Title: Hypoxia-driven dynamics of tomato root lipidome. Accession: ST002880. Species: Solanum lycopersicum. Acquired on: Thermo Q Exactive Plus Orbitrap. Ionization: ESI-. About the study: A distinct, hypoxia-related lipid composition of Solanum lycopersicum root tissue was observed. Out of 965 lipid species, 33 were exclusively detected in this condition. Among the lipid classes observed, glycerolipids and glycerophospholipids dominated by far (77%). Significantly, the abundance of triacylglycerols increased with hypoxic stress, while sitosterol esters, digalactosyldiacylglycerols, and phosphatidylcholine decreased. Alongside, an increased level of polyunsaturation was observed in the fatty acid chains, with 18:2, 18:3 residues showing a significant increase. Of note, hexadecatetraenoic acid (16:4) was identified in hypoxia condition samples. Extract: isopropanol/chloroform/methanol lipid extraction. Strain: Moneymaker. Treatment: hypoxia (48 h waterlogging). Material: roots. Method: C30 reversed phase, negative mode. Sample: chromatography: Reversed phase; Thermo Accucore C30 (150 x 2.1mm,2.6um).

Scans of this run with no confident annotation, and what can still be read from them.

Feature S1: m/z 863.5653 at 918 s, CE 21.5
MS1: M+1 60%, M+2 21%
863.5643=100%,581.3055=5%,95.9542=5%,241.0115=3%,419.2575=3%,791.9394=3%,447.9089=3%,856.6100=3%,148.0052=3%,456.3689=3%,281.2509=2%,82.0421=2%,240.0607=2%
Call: Tentative composition C45H84O13P-.

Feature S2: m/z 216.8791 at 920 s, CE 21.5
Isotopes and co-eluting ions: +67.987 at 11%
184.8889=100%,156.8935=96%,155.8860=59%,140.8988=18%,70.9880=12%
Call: Reads as inorganic or metal-containing ion. Estimated probability 0.80.

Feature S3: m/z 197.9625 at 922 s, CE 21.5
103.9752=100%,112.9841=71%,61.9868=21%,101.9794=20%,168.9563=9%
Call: Reads as inorganic or metal-containing ion. Estimated probability 0.80.

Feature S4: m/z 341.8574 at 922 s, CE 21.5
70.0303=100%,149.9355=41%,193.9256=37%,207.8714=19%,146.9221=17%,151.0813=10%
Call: Reads as inorganic or metal-containing ion. Estimated probability 0.80.

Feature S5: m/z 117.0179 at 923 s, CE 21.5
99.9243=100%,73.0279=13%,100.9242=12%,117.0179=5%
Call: Reads as inorganic or metal-containing ion. Estimated probability 0.80. The spectrum may be mixed.

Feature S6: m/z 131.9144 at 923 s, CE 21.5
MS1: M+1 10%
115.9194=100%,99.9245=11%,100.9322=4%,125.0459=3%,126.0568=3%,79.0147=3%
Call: Reads as inorganic or metal-containing ion. A better scan would help confirm this. Estimated probability 0.78.

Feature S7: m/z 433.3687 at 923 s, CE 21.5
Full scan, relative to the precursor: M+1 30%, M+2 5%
433.3686=100% (C28H49O3- (precursor)),389.3781=7% (C27H49O-),70.3328=3%,391.3543=1%
Call: C28H49O3-; most likely C28H50O3 as [M-H]-. No structure assigned. Estimated probability 1.00.
Structure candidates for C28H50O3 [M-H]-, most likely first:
4-hydroxy-6-tricosylpyran-2-one, CCCCCCCCCCCCCCCCCCCCCCCc1cc(O)cc(=O)o1 (49%)
not listed (51%)

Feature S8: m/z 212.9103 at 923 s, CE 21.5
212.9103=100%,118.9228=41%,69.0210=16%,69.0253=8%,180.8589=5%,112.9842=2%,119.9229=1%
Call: Reads as inorganic or metal-containing ion. A better scan would help confirm this. Estimated probability 0.78.

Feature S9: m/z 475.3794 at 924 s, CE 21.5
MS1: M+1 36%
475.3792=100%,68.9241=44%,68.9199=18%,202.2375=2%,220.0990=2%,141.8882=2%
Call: Tentative composition C30H51O4-. A better scan would help confirm this.

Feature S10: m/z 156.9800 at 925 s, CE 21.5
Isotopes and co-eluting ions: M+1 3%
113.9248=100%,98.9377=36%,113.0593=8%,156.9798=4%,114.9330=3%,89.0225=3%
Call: Reads as inorganic or metal-containing ion. Estimated probability 0.80.

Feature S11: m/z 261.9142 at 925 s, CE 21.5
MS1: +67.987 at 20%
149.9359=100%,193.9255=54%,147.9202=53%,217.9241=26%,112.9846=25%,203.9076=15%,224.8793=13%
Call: Reads as inorganic or metal-containing ion. Estimated probability 0.80.

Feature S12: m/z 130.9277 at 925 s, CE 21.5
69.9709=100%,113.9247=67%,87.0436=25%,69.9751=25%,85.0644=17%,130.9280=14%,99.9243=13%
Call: Reads as inorganic or metal-containing ion. Estimated probability 0.80. The spectrum may be mixed.

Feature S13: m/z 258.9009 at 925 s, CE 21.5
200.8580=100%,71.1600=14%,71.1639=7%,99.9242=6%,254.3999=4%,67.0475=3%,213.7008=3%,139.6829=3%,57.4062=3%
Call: Reads as inorganic or metal-containing ion. A better scan would help confirm this. Estimated probability 0.78.

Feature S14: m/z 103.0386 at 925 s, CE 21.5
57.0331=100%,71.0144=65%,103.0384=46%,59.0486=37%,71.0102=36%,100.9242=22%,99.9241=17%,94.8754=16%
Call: Mass differences fit CO2 to 59.0486, CH2O2 to 57.0331.

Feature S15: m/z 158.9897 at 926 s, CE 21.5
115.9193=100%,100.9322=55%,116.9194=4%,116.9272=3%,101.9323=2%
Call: Reads as inorganic or metal-containing ion. Estimated probability 0.80. The spectrum may be mixed.

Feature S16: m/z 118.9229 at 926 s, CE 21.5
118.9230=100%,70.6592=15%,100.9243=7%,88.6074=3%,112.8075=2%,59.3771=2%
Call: Reads as inorganic or metal-containing ion. A better scan would help confirm this. Estimated probability 0.78.

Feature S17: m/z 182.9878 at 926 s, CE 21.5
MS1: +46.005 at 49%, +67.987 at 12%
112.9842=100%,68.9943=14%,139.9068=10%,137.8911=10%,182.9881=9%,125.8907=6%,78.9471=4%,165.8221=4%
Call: Reads as inorganic or metal-containing ion. Estimated probability 0.80.

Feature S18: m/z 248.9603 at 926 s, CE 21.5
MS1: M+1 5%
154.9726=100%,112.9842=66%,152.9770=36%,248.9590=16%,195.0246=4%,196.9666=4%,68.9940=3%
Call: Reads as inorganic or metal-containing ion. Estimated probability 0.80.

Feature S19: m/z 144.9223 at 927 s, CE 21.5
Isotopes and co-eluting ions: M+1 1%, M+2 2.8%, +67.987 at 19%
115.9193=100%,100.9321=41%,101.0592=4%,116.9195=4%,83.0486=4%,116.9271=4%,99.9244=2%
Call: Reads as inorganic or metal-containing ion. Estimated probability 0.80.
